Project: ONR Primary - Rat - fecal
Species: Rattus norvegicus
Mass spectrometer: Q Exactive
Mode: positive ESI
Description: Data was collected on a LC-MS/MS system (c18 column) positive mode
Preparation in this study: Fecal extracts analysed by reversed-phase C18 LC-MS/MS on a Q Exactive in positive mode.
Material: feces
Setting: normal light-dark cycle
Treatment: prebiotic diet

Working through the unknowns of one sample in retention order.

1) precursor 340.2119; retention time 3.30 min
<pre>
127.9700 : 6
136.0754 : 11 <C8H10NO+>
152.0708 : 9 <C8H10NO2+>
164.0707 : 100 <C9H10NO2+>
165.0746 : 15
182.0811 : 52 <C9H12NO3+>
183.0844 : 14
267.0800 : 7
289.1550 : 14
290.1578 : 12
</pre>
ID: Best ion formula, uncertain: C18H30NO5+. (p = 0.75).
Chance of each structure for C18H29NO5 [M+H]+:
- CCCCCC(C)OCC1C(C(=O)O)=C(C)NC(C)=C1C(=O)OC 0.13
- diethyl 2,5-ditert-butyl-1-hydroxypyrrole-3,4-dicarboxylate, CCOC(=O)c1c(C(=O)OCC)c(C(C)(C)C)n(O)c1C(C)(C)C 0.04
- CC(C)(C)OC(=O)N1CCC(C=CC(=O)OC(=O)C(C)(C)C)CC1 0.03
- not listed 0.80

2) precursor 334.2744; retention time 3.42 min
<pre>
58.0656 : 14 <C3H8N+>
81.0703 : 3 <C6H9+>
91.0543 : 50 <C7H7+>
93.0701 : 4 <C7H9+>
109.1012 : 3 <C8H13+>
121.1013 : 3 <C9H13+>
210.1125 : 57
226.2170 : 10 <C14H28NO+>
242.2119 : 19 <C14H28NO2+>
334.2744 : 100 <C21H36NO2+ (precursor)>
</pre>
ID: Ion C21H36NO2+, likely [M]+ of C21H36NO2; structure open. (p = 0.97).
Chance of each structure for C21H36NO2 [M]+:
- C[N+](C)(CCCCCCCCCCCC(=O)O)Cc1ccccc1 (in silico) 0.22
- not listed 0.78

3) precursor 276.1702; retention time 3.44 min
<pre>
94.0651 : 6 <C6H8N+>
95.0604 : 33 <C5H7N2+>
133.1014 : 6 <C10H13+>
138.1278 : 9 <C9H16N+>
147.1171 : 7 <C11H15+>
150.1279 : 22 <C10H16N+>
162.1024 : 6 <C9H12N3+>
184.1702 : 8
213.1636 : 5
232.1810 : 100 <C14H22N3+>
</pre>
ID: The ion is C15H22N3O2+. A better scan would help confirm this. (p = 0.93).
Chance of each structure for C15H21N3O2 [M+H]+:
- CCCCCc1cccn1C(Cc1cnc[nH]1)C(=O)O (in silico) 0.10
- not listed 0.90

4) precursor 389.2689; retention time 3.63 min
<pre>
81.0705 : 18 <C6H9+>
95.0859 : 39 <C7H11+>
104.0705 : 28
107.0859 : 18 <C8H11+>
123.0807 : 33 <C8H11O+>
128.0706 : 56
335.2381 : 38 <C24H31O+>
353.2473 : 100 <C24H33O2+>
371.2580 : 65 <C24H35O3+>
389.2724 : 32 <C24H37O4+ (precursor)>
</pre>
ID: The ion is C24H37O4+. Class: Steroids and steroid derivatives. A better scan would help confirm this. (p = 0.96)

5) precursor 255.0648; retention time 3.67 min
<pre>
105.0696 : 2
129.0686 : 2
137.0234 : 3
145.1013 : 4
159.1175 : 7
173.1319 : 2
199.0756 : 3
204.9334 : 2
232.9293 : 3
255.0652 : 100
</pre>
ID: No confident formula. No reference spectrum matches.

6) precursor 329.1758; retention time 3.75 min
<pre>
105.0700 : 20 <C8H9+>
107.0858 : 39 <C8H11+>
121.1014 : 21 <C9H13+>
135.0806 : 37 <C9H11O+>
239.1796 : 43 <C18H23+>
257.1911 : 40 <C18H25O+>
267.1736 : 72 <C19H23O+>
285.1844 : 100 <C19H25O2+>
313.1806 : 35
313.2163 : 33
</pre>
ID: Best ion formula, uncertain: C20H25O4+. Another ion of the same compound would help confirm this. (p = 0.60)

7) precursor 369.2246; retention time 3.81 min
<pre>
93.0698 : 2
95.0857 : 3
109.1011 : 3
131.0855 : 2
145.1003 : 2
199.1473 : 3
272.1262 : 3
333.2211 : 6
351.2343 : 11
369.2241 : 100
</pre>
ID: Low-mass fragments fit 131.0855 C10H11+, 109.1011 C8H13+, 95.0857 C7H11+, 93.0698 C7H9+. No confident formula. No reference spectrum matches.

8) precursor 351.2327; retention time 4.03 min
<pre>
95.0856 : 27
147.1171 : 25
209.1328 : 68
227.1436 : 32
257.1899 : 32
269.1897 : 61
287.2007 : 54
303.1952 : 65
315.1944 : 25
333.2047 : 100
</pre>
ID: Low-mass fragments fit 147.1171 C11H15+, 95.0856 C7H11+. No confident formula. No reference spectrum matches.

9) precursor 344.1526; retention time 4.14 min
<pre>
105.0700 : 33 <C8H9+>
121.1011 : 34 <C9H13+>
147.1166 : 35 <C11H15+>
159.1169 : 61 <C12H15+>
229.1224 : 89 <C15H17O2+>
247.1328 : 85 <C15H19O3+>
253.1950 : 85
271.2055 : 39
327.1255 : 54 <C16H23O5S+>
327.2320 : 100
</pre>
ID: Ion C16H26NO5S+, likely [M+NH4]+ of C16H22O5S; structure open. (p = 0.95)

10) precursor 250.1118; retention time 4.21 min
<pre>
69.0703 : 15 <C5H9+>
95.0858 : 2
133.1019 : 2
182.0496 : 100 <C6H8N5S+>
194.0496 : 16 <C7H8N5S+>
195.1189 : 2
250.1120 : 52 <C11H16N5S+ (precursor)>
</pre>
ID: [M+H]+ of C11H15N5S; best candidate, uncertain: N-(3-methylbut-2-enyl)-2-methylsulfanyl-7H-purin-6-amine, CSc1nc(NCC=C(C)C)c2[nH]cnc2n1. (p = 0.61).
Chance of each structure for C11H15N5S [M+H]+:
- N-(3-methylbut-2-enyl)-2-methylsulfanyl-7H-purin-6-amine, CSc1nc(NCC=C(C)C)c2[nH]cnc2n1 0.61
- not listed 0.39

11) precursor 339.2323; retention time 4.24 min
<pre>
107.0493 : 26 <C7H7O+>
133.0647 : 25 <C9H9O+>
137.0599 : 21 <C8H9O2+>
144.0807 : 100
154.0684 : 30
195.1176 : 18 <C15H15+>
214.0897 : 30
257.1531 : 57 <C17H21O2+>
321.2216 : 39 <C23H29O+>
339.2291 : 43 <C23H31O2+ (precursor)>
</pre>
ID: Best ion formula, uncertain: C23H31O2+. A better scan would help confirm this. (p = 0.83)

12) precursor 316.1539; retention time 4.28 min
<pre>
58.0656 : 63
69.0702 : 42 <C5H9+>
81.0700 : 36 <C6H9+>
104.0706 : 100
107.0855 : 47 <C8H11+>
133.1011 : 41 <C10H13+>
159.1169 : 92 <C12H15+>
269.1901 : 86
270.1931 : 46
271.2049 : 53
</pre>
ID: The ion is C18H22NO4+. A better scan would help confirm this. (p = 0.96)

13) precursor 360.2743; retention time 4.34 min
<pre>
60.0449 : 100 <C2H6NO+>
67.0545 : 6 <C5H7+>
160.1333 : 10 <C8H18NO2+>
173.1173 : 20 <C9H17O3+>
187.1324 : 11 <C10H19O3+>
237.1638 : 21
283.1689 : 25
298.1920 : 21
343.2278 : 11
360.2749 : 24 <C19H38NO5+ (precursor)>
</pre>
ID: Best ion formula, uncertain: C19H38NO5+. (p = 0.74).
Chance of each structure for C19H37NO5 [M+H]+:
- [(2S)-2-amino-3-hydroxypropanoyl] 16-hydroxyhexadecanoate, NC(CO)C(=O)OC(=O)CCCCCCCCCCCCCCCO 0.13
- 2-amino-3-hydroxy-2-(hydroxymethyl)-12-oxooctadecanoic acid, CCCCCCC(=O)CCCCCCCCC(O)C(N)(CO)C(=O)O 0.06
- not listed 0.81

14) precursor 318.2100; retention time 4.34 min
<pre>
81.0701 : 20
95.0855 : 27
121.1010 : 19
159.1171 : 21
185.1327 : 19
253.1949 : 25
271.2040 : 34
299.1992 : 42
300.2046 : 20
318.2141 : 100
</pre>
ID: Low-mass fragments fit 95.0855 C7H11+, 81.0701 C6H9+. No confident formula. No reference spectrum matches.

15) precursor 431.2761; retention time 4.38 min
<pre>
93.0700 : 2 <C7H9+>
95.0857 : 3 <C7H11+>
105.0702 : 2 <C8H9+>
107.0856 : 2 <C8H11+>
109.1013 : 3 <C8H13+>
146.0270 : 7
147.1173 : 2 <C11H15+>
159.1173 : 2 <C12H15+>
413.3042 : 7
431.2760 : 100 <C24H40NaO5+ (precursor)>
</pre>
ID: Best ion formula, uncertain: C24H40NaO5+. (p = 0.74)

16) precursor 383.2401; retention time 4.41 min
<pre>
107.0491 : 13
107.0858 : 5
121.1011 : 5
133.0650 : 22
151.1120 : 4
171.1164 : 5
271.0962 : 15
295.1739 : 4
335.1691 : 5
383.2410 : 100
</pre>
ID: Low-mass fragments fit 171.1164 C13H15+, 151.1120 C10H15O+, 121.1011 C9H13+, 107.0858 C8H11+, 107.0491 C7H7O+. No confident formula. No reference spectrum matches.

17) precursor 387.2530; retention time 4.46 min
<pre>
81.0701 : 6 <C6H9+>
95.0854 : 10 <C7H11+>
105.0701 : 6 <C8H9+>
107.0857 : 6 <C8H11+>
171.1167 : 6 <C13H15+>
223.1478 : 5 <C17H19+>
333.2213 : 18 <C24H29O+>
351.2338 : 42
369.2421 : 39 <C24H33O3+>
387.2540 : 100 <C24H35O4+ (precursor)>
</pre>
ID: The ion is C24H35O4+. Class: Steroids and steroid derivatives. (p = 1.00)

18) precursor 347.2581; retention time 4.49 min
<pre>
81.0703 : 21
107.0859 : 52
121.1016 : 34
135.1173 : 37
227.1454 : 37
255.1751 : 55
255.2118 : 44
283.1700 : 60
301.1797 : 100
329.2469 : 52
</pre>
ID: Best ion formula, uncertain: C22H35O3+.

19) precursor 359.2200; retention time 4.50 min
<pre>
81.0699 : 9 <C6H9+>
93.0700 : 11 <C7H9+>
95.0857 : 12 <C7H11+>
107.0855 : 8 <C8H11+>
119.0859 : 6 <C9H11+>
160.1206 : 7
299.1982 : 7 <C18H28NaO2+>
319.6744 : 6
341.2102 : 74 <C20H30NaO3+>
359.2206 : 100 <C20H32NaO4+ (precursor)>
</pre>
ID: Ion C20H32NaO4+, likely [M+Na]+ of C20H32O4; structure open. A better scan would help confirm this. (p = 0.80).
Chance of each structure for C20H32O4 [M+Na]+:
- CC(C)=CCCC(=CCCC(C)=CCCC(=CCO)CO)C(=O)O 0.28
- not listed 0.72

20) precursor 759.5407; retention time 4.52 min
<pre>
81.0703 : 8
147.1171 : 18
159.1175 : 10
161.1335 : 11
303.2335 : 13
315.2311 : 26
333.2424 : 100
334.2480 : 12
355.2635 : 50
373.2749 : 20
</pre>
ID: Low-mass fragments fit 159.1175 C12H15+, 147.1171 C11H15+, 81.0703 C6H9+. No confident formula. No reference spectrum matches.

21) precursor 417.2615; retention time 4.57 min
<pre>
95.0857 : 20 <C7H11+>
109.1012 : 23 <C8H13+>
121.1011 : 12 <C9H13+>
159.1171 : 9 <C12H15+>
161.1326 : 10 <C12H17+>
167.0703 : 9 <C9H11O3+>
375.2519 : 18 <C23H35O4+>
381.3156 : 8
399.3288 : 11
417.2635 : 100 <C25H37O5+ (precursor)>
</pre>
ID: The ion is C25H37O5+. A better scan would help confirm this. (p = 0.90).
Chance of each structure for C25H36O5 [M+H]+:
- Pregnenolone succinate, CC(=O)C1CCC2C3CC=C4CC(OC(=O)CCC(=O)O)CCC4(C)C3CCC12C 0.16
- not listed 0.84

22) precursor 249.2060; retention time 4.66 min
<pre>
58.0656 : 79
59.0496 : 61 <C3H7O+>
74.8831 : 44
91.0542 : 100 <C7H7+>
93.0696 : 54 <C7H9+>
95.0856 : 61 <C7H11+>
98.8706 : 54
116.9597 : 54
121.1015 : 51 <C9H13+>
156.1748 : 92
</pre>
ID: Ion C13H29O4+, likely [M+H]+ of C13H28O4; structure open. Class: Organooxygen compounds. A better scan would help confirm this. (p = 0.91).
Chance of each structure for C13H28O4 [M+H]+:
- Tri(propylene glycol) butyl ether, CCCCOCC(C)OCC(C)OCC(C)O 0.10
- 2-[2-(2-butoxypropoxy)propoxy]propan-1-ol, CCCCOC(C)COC(C)COC(C)CO 0.03
- 3-[3-(3-butoxypropoxy)propoxy]propan-1-ol, CCCCOCCCOCCCOCCCO 0.03
- not listed 0.84

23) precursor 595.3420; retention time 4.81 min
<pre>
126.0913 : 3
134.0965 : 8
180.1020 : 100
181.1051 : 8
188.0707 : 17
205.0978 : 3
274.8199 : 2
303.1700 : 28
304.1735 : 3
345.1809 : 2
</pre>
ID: Low-mass fragments fit 134.0965 C9H12N+. No confident formula. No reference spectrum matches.

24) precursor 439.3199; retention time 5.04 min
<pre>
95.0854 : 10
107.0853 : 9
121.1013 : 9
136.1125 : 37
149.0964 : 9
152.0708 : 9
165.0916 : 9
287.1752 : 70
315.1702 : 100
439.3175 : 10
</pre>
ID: Best ion formula, uncertain: C27H44NaO3+. Another ion of the same compound would help confirm this. Some main peaks are unassigned, so the spectrum may be mixed.

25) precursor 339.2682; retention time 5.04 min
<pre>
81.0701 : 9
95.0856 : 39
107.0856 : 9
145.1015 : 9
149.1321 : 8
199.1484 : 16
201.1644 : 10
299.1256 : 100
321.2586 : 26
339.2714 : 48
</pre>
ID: The ion is C24H35O+. A better scan would help confirm this.

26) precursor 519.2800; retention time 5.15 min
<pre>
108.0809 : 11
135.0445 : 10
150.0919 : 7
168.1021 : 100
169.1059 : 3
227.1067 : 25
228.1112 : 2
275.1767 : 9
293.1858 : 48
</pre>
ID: Low-mass fragments fit 150.0919 C9H12NO+, 108.0809 C7H10N+. No confident formula. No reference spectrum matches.

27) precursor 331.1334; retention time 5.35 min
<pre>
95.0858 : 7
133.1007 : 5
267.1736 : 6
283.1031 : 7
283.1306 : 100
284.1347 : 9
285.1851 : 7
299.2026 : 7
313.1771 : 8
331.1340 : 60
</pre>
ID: Neutral losses: CH4S to 283.1306. Low-mass fragments fit 133.1007 C10H13+, 95.0858 C7H11+. No confident formula. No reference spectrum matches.

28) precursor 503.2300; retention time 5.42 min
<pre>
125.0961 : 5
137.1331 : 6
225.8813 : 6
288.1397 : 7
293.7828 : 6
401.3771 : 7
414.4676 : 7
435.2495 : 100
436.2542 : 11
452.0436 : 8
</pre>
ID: Low-mass fragments fit 137.1331 C10H17+, 125.0961 C8H13O+. No confident formula. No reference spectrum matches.

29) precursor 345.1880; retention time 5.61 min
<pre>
109.1011 : 16 <C8H13+>
129.0699 : 34 <C10H9+>
145.1011 : 21 <C11H13+>
169.1017 : 16 <C13H13+>
177.0734 : 100 <C11H13S+>
195.1170 : 9 <C15H15+>
217.1049 : 32 <C14H17S+>
251.1791 : 18 <C19H23+>
299.1826 : 74 <C20H27S+>
345.1887 : 84 <C21H29O2S+ (precursor)>
</pre>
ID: Ion C21H29O2S+, likely [M+H]+ of C21H28O2S; structure open. Class: Prenol lipids. (p = 0.87)

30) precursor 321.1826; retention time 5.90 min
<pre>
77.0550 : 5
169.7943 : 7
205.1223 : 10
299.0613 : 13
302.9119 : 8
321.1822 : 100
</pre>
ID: The ion is C20H26NaO2+. Another ion of the same compound would help confirm this.

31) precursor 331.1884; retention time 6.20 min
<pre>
57.0704 : 28 <C4H9+>
67.0548 : 11 <C5H7+>
71.0859 : 27 <C5H11+>
83.0857 : 11 <C6H11+>
85.1014 : 16 <C6H13+>
95.0856 : 42 <C7H11+>
109.1013 : 13 <C8H13+>
203.1072 : 29 <C13H15O2+>
313.2761 : 12
331.1895 : 100 <C18H28NaO4+ (precursor)>
</pre>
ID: Best ion formula, uncertain: C18H28NaO4+. (p = 0.77).
Chance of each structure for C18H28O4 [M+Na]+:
- 5-O-Methylembelin, CCCCCCCCCCCC1=C(O)C(=O)C=C(OC)C1=O 0.22
- not listed 0.78

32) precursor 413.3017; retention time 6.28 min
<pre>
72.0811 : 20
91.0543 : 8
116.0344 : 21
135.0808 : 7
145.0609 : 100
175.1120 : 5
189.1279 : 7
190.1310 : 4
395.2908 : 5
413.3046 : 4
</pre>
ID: Tentative formulas, best first: C22H41N2O5+ (72% of fragment height). The first would be C22H40N2O5 as [M+H]+. If C22H41N2O5+: assigned ions: 395.2908 C22H39N2O4+, 189.1279 C13H17O+, 175.1120 C12H15O+, 145.0609 C5H9N2O3+, 135.0808 C9H11O+, 116.0344 C4H6NO3+, 91.0543 C7H7+, 72.0811 C4H10N+. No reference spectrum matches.

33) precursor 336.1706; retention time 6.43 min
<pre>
64.9779 : 15
125.0964 : 6 <C8H13O+>
159.0812 : 6 <C11H11O+>
161.0600 : 40 <C10H9O2+>
175.1115 : 5 <C12H15O+>
199.1119 : 8 <C14H15O+>
238.0612 : 14 <C13H8N3O2+>
252.1134 : 60 <C15H14N3O+>
280.1095 : 9
336.1704 : 100 <C20H22N3O2+ (precursor)>
</pre>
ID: Best ion formula, uncertain: C20H22N3O2+. (p = 0.73).
Chance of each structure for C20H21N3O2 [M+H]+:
- C=C(C)C(=O)c1cc(-n2nc3ccccc3n2)c(O)c(C(C)(C)C)c1 0.11
- not listed 0.89

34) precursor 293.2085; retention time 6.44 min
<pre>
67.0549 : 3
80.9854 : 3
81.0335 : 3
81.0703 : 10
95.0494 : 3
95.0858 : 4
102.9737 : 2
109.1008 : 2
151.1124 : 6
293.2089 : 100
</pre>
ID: Low-mass fragments fit 109.1008 C8H13+, 95.0858 C7H11+, 81.0703 C6H9+, 81.0335 C5H5O+, 67.0549 C5H7+. No confident formula. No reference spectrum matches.
